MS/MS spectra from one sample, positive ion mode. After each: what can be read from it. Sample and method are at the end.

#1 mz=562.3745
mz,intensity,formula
81.0701,7,C6H9+
93.0700,6,C7H9+
95.0855,11,C7H11+
104.1071,100,C5H14NO+
132.1018,27,C6H14NO2+
135.0804,8,C9H11O+
175.1114,9,C12H15O+
178.1081,6,C7H16NO4+
314.9997,7,
562.3741,77,C32H52NO7+ (precursor)
Interpretation: [M+H]+ of C32H51NO7; a weak lead is LDGCC 22:6, CCC=CCC=CCC=CCC=CCC=CCC=CCCC(=O)OCC(O)COC(OCC[N+](C)(C)C)C(=O)[O-] or something close to it. (p = 0.62). RT 9.7 min.
Chance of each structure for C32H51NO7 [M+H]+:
LDGCC 22:6, CCC=CCC=CCC=CCC=CCC=CCC=CCCC(=O)OCC(O)COC(OCC[N+](C)(C)C)C(=O)[O-] 62%
CCC=CCC=CCC=CCC=CCC=CCC=CCCC(=O)OC(CO)COC(OCC[N+](C)(C)C)C(=O)[O-] (in silico) 3%
other 35%

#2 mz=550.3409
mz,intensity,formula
81.0701,26,C6H9+
95.0858,21,C7H11+
109.1014,13,C8H13+
123.1169,17,C9H15+
137.1328,45,C10H17+
155.1432,39,C10H19O+
267.2314,20,C17H31O2+
295.2264,14,C18H31O3+
417.3371,34,
435.3474,100,
Interpretation: Likely formula C27H48O8S ([M+NH4]+, ion C27H52NO8S+). (p = 0.89). RT 10.0 min.

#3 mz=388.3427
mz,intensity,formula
88.0759,6,C4H10NO+
95.0856,4,C7H11+
114.0915,14,C6H12NO+
132.1021,100,C6H14NO2+
283.2635,84,C18H35O2+
388.3428,81,C22H46NO4+ (precursor)
Interpretation: [M+H]+ of C22H45NO4; a weak lead is 2-[bis(2-hydroxyethyl)amino]ethyl hexadecanoate, CCCCCCCCCCCCCCCC(=O)OCCN(CCO)CCO or something close to it. Class: Fatty Acyls. (p = 0.50). RT 9.9 min.
Chance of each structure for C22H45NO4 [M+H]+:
2-[bis(2-hydroxyethyl)amino]ethyl hexadecanoate, CCCCCCCCCCCCCCCC(=O)OCCN(CCO)CCO 43%
other 57%

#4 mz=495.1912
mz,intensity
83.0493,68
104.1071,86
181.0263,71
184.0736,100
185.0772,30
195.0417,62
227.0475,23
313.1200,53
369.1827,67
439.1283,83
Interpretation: Mass differences fit C4H8 to 439.1283. Low-mass fragments fit 104.1071 C5H14NO+, 83.0493 C5H7O+. Commonly read as 104.1071 (choline), though other structures fit. RT 9.7 min.

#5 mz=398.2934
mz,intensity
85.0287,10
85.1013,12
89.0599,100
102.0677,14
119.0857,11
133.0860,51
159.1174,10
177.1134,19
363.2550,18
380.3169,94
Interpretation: Low-mass fragments fit 159.1174 C12H15+, 133.0860 C6H13O3+, 119.0857 C9H11+, 89.0599 C4H9O2+, 85.1013 C6H13+, 85.0287 C4H5O2+. Commonly read as 133.0860 (polyethylene glycol unit), 89.0599 (polyethylene glycol unit), though other structures fit. RT 9.8 min.

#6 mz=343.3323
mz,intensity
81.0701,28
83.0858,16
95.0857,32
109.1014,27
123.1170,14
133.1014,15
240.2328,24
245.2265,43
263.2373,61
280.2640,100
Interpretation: Candidate ion formulas, none certain: C20H43N2O2+, score 0.36. Low-mass fragments fit 133.1014 C10H13+, 123.1170 C9H15+, 109.1014 C8H13+, 95.0857 C7H11+, 83.0858 C6H11+, 81.0701 C6H9+. RT 10.0 min.

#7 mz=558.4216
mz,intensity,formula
85.1014,20,C6H13+
87.0442,7,C4H7O2+
89.0599,100,C4H9O2+
117.0912,7,C6H13O2+
133.0860,57,C6H13O3+
177.1123,17,C8H17O4+
215.2008,7,C13H27O2+
259.2273,5,C15H31O3+
415.2550,4,C18H39O10+
541.3952,8,C27H57O10+
Interpretation: [M+NH4]+ of C27H56O10; best candidate, uncertain: CCCCCCCCCOCCOCCOCCOCCOCCOCCOCCOCCOCCO. Class: Organooxygen compounds. (p = 0.70). RT 9.9 min.
Chance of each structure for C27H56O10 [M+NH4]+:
CCCCCCCCCOCCOCCOCCOCCOCCOCCOCCOCCOCCO 70%
other 30%

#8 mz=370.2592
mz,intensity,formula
88.0759,5,
209.1174,64,C12H17O3+
237.1124,100,
269.1387,40,C14H21O5+
293.1752,24,C17H25O4+
325.2015,46,C18H29O5+
Interpretation: Best ion formula, uncertain: C20H36NO5+. (p = 0.58). RT 10.0 min.

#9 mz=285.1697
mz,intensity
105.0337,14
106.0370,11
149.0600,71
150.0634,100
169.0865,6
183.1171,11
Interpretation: Likely formula C15H24O5 ([M+H]+, ion C15H25O5+). Some main peaks are unassigned, so the spectrum may be mixed. RT 9.9 min.

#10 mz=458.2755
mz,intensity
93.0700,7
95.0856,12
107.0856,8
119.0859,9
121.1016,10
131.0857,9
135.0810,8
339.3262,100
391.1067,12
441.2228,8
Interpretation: Low-mass fragments fit 135.0810 C9H11O+, 131.0857 C10H11+, 121.1016 C9H13+, 119.0859 C9H11+, 107.0856 C8H11+, 95.0856 C7H11+, 93.0700 C7H9+. RT 9.9 min.

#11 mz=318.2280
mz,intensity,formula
81.0702,12,C6H9+
95.0857,18,C7H11+
111.0443,13,C6H7O2+
181.1588,30,C12H21O+
209.1541,13,C13H21O2+
237.1486,50,C14H21O3+
255.1587,100,C14H23O4+
269.1768,25,
282.3150,15,
301.1805,21,
Interpretation: Best ion formula, uncertain: C16H32NO5+. (p = 0.67). RT 9.9 min.

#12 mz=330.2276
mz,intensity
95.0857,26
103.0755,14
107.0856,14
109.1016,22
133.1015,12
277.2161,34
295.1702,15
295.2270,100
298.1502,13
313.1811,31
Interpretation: Best ion formula, uncertain: C17H32NO5+. This ion alone may not settle the call. RT 9.9 min.

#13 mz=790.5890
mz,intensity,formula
87.0441,4,C4H7O2+
97.0650,5,C6H9O+
101.0963,5,C6H13O+
115.0754,24,C6H11O2+
117.0911,100,C6H13O2+
175.1332,37,C9H19O3+
184.0736,22,C9H12O4+•
233.1749,17,C12H25O4+
291.2181,4,
Interpretation: Likely CC(O)COC(C)COC(C)COC(C)COC(C)COC(C)COC(C)COC(C)COC(C)COC(C)COC(C)COC(C)COC(C)CO (C39H80O14, [M+NH4]+). Class: Organooxygen compounds. (p = 0.75). RT 10.0 min.
Chance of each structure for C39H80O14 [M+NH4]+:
CC(O)COC(C)COC(C)COC(C)COC(C)COC(C)COC(C)COC(C)COC(C)COC(C)COC(C)COC(C)COC(C)CO 75%
other 25%

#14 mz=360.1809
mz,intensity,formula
95.0856,12,C7H11+
105.0338,14,C7H5O+
115.0756,65,C6H11O2+
149.0600,100,C9H9O2+
265.2165,10,
297.1861,16,
311.1651,10,
325.1794,16,
343.1913,22,
360.1856,11,
Interpretation: Best ion formula, uncertain: C20H26NO5+. (p = 0.87). RT 9.8 min.

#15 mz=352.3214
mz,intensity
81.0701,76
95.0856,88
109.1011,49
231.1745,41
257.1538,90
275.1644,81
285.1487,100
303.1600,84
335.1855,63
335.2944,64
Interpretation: Likely formula C22H38O2 ([M+NH4]+, ion C22H42NO2+). Some main peaks are unassigned, so the spectrum may be mixed. RT 9.7 min.

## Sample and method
Source given for the study: Ocean Environmental Samples
MS platform: Q Exactive
Method: Q Exactive
Study: 220420 EcoHABMBARI0421 EnvMetabOrbi
Keywords: Ocean
